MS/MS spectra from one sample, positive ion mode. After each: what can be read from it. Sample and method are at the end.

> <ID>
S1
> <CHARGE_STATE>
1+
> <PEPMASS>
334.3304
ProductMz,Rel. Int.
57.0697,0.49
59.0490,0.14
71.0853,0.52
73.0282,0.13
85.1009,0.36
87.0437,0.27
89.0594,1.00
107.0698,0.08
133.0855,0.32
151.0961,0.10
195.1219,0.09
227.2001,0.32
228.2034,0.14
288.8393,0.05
Ion C19H44NO3+, likely [M+NH4]+ of C19H40O3; structure open. Elutes at 21.1 min.
Structure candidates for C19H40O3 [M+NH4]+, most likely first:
- 2-(2-pentadecoxyethoxy)ethanol, CCCCCCCCCCCCCCCOCCOCCO 0.46
- not listed 0.54

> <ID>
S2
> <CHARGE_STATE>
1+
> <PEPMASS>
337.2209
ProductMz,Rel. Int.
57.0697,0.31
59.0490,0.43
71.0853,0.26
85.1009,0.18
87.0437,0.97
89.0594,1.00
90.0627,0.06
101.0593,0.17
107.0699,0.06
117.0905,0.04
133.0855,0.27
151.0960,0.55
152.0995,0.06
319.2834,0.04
Ion C16H33O7+, likely [M+H]+ of C16H32O7; structure open. Elutes at 21.1 min.

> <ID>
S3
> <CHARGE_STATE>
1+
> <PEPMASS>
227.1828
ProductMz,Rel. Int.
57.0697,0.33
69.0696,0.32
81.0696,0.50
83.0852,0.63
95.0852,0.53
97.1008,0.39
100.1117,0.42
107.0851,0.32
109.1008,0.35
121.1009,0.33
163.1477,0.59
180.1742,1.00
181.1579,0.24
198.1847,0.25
Ion formula C13H24NO2+; adduct and structure open. The selected precursor is its M+1 isotope peak. Elutes at 21.1 min.

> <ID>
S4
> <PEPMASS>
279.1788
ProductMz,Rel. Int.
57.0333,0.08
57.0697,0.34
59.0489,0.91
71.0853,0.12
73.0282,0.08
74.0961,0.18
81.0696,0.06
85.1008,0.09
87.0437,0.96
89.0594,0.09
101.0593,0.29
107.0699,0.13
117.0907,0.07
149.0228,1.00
Ion formula C13H27O6+; adduct and structure open. Elutes at 21.1 min.

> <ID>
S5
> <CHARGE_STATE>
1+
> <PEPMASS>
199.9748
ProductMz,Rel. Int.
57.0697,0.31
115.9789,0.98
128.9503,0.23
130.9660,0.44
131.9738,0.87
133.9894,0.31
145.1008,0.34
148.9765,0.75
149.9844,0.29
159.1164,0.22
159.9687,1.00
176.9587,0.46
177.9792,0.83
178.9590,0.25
Reads as inorganic or metal-containing ion. Elutes at 21.1 min.

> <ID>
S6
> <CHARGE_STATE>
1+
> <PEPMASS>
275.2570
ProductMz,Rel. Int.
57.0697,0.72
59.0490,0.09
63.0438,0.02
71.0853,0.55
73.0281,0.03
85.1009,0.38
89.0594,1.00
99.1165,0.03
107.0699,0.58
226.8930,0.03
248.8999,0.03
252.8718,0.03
Likely 2-(2-dodecoxyethoxy)ethanol, CCCCCCCCCCCCOCCOCCO or a close isomer (C16H34O3, [M+H]+). Likely class: Organooxygen compounds. Elutes at 21.1 min.
Structure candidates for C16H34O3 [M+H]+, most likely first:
- 2-(2-dodecoxyethoxy)ethanol, CCCCCCCCCCCCOCCOCCO 0.77
- not listed 0.23

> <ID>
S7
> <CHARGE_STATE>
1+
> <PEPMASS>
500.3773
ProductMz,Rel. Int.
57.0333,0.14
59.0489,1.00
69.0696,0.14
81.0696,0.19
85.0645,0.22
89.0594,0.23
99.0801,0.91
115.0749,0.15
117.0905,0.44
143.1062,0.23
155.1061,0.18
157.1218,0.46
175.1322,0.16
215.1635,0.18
[M+NH4]+ of C24H50O9; a weak lead is PPG (8), CC(O)COC(C)COC(C)COC(C)COC(C)COC(C)COC(C)COC(C)CO or something close to it. Likely class: Organooxygen compounds. Elutes at 21.1 min.

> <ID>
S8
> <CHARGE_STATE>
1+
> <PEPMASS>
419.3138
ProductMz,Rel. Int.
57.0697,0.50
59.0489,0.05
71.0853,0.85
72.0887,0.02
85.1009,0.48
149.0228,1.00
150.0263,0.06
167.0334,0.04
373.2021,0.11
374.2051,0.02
Fragments with one fitting formula: 85.1009 C6H13+, 71.0853 C5H11+, 57.0697 C4H9+. Tentative formulas, best first: C26H43O4+, score 0.67. The first would be C26H42O4 as [M+H]+. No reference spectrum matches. Elutes at 21.1 min.

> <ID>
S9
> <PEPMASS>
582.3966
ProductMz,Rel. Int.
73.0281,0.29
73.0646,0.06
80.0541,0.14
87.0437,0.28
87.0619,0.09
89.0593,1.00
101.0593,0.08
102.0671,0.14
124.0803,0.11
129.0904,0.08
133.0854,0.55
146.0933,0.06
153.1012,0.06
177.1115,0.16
Fragments with one fitting formula: 133.0854 C6H13O3+, 129.0904 C7H13O2+, 89.0593 C4H9O2+, 87.0437 C4H7O2+, 73.0281 C3H5O2+. Commonly read as 133.0854 (polyethylene glycol unit), 89.0593 (polyethylene glycol unit), though other structures fit. Tentative formulas, best first: C32H56NO8+, score 0.12. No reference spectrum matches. Elutes at 21.1 min.

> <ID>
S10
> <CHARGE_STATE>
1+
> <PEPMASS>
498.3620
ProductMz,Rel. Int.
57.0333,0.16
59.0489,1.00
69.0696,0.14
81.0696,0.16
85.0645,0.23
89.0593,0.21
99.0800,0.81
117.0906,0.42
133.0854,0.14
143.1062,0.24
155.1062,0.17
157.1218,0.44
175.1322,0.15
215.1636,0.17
Best ion formula, uncertain: C24H52NO9+. The call may need more than this one scan. Elutes at 21.1 min.

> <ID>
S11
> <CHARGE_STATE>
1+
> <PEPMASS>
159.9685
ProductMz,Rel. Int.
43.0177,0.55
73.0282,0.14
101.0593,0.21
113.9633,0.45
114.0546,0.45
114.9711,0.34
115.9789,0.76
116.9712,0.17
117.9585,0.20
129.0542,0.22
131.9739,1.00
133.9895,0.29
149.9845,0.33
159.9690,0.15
Likely iron adduct ion: FeC3H6NO3+. Elutes at 21.1 min.

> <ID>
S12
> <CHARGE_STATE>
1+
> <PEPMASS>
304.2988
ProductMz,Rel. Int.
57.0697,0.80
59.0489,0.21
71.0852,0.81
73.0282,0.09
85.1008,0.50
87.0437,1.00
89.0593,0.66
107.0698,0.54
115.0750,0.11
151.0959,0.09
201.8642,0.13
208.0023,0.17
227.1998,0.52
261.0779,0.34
Fragments with one fitting formula: 89.0593 C4H9O2+, 87.0437 C4H7O2+, 85.1008 C6H13+, 71.0852 C5H11+, 57.0697 C4H9+. Commonly read as 89.0593 (polyethylene glycol unit), though other structures fit. Formula: undetermined. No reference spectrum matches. Elutes at 21.2 min.

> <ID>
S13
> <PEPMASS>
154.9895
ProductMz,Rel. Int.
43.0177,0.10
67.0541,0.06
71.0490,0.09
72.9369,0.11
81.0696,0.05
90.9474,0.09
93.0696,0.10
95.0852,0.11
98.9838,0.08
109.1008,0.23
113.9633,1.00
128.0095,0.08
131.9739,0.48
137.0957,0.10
Likely iron adduct ion: FeC4H7N2O+. Elutes at 21.2 min.

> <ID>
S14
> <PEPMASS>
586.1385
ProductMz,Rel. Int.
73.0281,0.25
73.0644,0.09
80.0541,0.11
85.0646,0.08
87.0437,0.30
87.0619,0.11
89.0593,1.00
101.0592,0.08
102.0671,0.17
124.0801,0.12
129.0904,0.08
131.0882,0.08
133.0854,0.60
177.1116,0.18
Fragments with one fitting formula: 133.0854 C6H13O3+, 89.0593 C4H9O2+, 87.0437 C4H7O2+, 73.0644 C4H9O+, 73.0281 C3H5O2+. Commonly read as 133.0854 (polyethylene glycol unit), 89.0593 (polyethylene glycol unit), though other structures fit. Tentative formulas, best first: C24H28NO16+, score 0.85. The first would be C24H24O16 as [M+NH4]+. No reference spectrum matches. Elutes at 21.2 min.

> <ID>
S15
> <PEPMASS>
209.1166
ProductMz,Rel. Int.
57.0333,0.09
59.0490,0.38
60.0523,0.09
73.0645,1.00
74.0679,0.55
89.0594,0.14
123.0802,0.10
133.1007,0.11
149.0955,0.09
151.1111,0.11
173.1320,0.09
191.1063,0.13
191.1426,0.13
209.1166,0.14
Mass differences fit H2O to 191.1063. Ion C12H17O3+, likely [M+H]+ of C12H16O3; structure open. Elutes at 21.2 min.

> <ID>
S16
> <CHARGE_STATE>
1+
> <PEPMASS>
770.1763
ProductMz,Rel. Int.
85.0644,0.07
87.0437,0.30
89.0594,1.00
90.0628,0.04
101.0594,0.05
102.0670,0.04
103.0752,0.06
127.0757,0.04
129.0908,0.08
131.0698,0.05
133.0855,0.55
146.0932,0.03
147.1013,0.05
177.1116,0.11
Fragments with one fitting formula: 133.0855 C6H13O3+, 129.0908 C7H13O2+, 89.0594 C4H9O2+, 87.0437 C4H7O2+, 85.0644 C5H9O+. Commonly read as 133.0855 (polyethylene glycol unit), 89.0594 (polyethylene glycol unit), though other structures fit. Formula: undetermined. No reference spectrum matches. Elutes at 21.3 min.

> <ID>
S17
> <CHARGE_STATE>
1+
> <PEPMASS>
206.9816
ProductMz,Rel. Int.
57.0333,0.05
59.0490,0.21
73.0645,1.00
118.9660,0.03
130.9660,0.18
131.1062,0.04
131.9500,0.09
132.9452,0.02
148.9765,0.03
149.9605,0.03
Formula: undetermined. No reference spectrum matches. Elutes at 21.3 min.

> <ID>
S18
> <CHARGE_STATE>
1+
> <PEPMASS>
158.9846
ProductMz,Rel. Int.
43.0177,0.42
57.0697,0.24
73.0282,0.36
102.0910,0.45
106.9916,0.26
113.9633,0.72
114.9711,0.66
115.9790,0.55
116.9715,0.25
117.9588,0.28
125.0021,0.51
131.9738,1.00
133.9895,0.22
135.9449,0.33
Likely iron adduct ion: FeC3H7N2O2+. Elutes at 21.3 min.

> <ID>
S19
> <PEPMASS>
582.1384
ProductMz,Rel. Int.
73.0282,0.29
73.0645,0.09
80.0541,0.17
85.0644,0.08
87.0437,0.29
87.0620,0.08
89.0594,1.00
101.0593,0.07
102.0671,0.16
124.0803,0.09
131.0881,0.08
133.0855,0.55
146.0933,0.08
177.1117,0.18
Fragments with one fitting formula: 133.0855 C6H13O3+, 89.0594 C4H9O2+, 87.0437 C4H7O2+, 73.0645 C4H9O+, 73.0282 C3H5O2+. Commonly read as 133.0855 (polyethylene glycol unit), 89.0594 (polyethylene glycol unit), though other structures fit. Tentative formulas, best first: C32H24NO10+, score 0.12. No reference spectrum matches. Elutes at 21.3 min.

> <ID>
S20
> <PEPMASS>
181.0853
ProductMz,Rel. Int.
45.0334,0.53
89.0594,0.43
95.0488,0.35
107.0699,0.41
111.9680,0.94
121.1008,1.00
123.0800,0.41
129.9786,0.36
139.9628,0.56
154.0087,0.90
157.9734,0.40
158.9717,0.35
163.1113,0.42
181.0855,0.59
Ion C10H13O3+, likely [M+H]+ of C10H12O3; structure open. Elutes at 21.3 min.

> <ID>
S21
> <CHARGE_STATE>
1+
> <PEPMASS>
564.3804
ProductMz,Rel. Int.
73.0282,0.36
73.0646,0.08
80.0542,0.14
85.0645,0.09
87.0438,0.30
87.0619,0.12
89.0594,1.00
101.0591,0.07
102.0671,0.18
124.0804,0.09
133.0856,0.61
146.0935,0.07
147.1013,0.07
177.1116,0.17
Fragments with one fitting formula: 133.0856 C6H13O3+, 89.0594 C4H9O2+, 87.0438 C4H7O2+, 85.0645 C5H9O+, 73.0282 C3H5O2+. Commonly read as 133.0856 (polyethylene glycol unit), 89.0594 (polyethylene glycol unit), though other structures fit. Formula: undetermined. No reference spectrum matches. Elutes at 21.3 min.

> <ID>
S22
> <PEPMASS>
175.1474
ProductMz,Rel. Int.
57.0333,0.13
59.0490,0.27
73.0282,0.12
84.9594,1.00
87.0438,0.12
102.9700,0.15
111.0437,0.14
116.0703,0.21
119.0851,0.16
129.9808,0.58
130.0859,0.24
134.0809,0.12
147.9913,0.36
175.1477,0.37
Mass differences fit C4H8 to 119.0851. Best ion formula, uncertain: C13H19+. Possibly formed in the source. Much of the strong signal is not assigned to this ion. Elutes at 21.3 min.

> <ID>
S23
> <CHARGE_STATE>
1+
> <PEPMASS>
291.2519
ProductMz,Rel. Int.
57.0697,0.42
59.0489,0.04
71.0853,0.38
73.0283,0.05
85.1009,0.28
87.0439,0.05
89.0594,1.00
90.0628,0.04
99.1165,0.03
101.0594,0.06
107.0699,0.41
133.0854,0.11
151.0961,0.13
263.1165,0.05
[M+H]+ of C16H34O4; a weak lead is 2-[2-(2-decoxyethoxy)ethoxy]ethanol, CCCCCCCCCCOCCOCCOCCO or something close to it. Likely class: Organooxygen compounds. Elutes at 21.4 min.
Structure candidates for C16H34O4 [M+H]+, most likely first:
- 2-[2-(2-decoxyethoxy)ethoxy]ethanol, CCCCCCCCCCOCCOCCOCCO 0.55
- 2-[2-(2-decan-2-yloxyethoxy)ethoxy]ethanol, CCCCCCCCC(C)OCCOCCOCCO 0.04
- not listed 0.41

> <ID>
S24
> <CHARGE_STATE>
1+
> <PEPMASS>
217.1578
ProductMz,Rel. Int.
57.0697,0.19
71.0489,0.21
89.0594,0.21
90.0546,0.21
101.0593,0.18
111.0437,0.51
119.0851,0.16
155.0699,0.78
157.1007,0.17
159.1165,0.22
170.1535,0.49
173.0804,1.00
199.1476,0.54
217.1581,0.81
Mass differences fit H2O to 199.1476. Best ion formula, uncertain: C15H21O+. Elutes at 21.4 min.

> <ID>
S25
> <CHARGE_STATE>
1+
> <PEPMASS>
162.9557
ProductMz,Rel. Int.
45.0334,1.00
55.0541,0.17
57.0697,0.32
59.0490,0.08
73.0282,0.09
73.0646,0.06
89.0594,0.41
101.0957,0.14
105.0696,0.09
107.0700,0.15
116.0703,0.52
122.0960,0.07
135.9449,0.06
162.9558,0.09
Formula: undetermined. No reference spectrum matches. Elutes at 21.4 min.

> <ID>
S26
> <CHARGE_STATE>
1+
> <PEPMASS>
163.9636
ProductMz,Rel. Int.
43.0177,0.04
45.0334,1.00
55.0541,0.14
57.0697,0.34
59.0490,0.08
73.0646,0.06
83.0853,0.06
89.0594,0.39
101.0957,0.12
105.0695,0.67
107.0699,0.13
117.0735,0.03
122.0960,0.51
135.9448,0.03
Formula: undetermined. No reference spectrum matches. Elutes at 21.4 min.

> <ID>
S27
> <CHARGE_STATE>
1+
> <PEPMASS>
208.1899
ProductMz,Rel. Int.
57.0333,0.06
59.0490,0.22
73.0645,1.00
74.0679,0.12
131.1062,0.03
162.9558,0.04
Ion C10H26NO3+, likely [M+NH4]+ of C10H22O3; structure open. Likely class: Organooxygen compounds. Elutes at 21.4 min.

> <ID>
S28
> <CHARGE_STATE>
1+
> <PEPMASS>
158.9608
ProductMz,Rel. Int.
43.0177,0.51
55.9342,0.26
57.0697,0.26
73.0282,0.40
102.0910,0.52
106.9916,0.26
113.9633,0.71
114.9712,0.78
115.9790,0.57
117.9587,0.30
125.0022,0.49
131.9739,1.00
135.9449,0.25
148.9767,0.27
Likely iron adduct ion: FeC3H5NO3+. Elutes at 21.5 min.

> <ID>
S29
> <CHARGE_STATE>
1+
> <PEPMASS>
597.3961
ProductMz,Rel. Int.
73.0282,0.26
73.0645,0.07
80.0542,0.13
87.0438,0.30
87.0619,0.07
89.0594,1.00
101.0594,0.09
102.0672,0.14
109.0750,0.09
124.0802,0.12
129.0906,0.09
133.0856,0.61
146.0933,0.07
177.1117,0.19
Fragments with one fitting formula: 133.0856 C6H13O3+, 101.0594 C5H9O2+, 89.0594 C4H9O2+, 87.0438 C4H7O2+, 73.0282 C3H5O2+. Commonly read as 133.0856 (polyethylene glycol unit), 89.0594 (polyethylene glycol unit), though other structures fit. Tentative formulas, best first: C33H57O9+, score 0.12. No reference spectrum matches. Elutes at 21.5 min.

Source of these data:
Organism or sample type: Archangium primigenium
Mass spectrometer: Orbitrap Fusion
Sample metadata: method: Orbitrap Fusion
Dataset: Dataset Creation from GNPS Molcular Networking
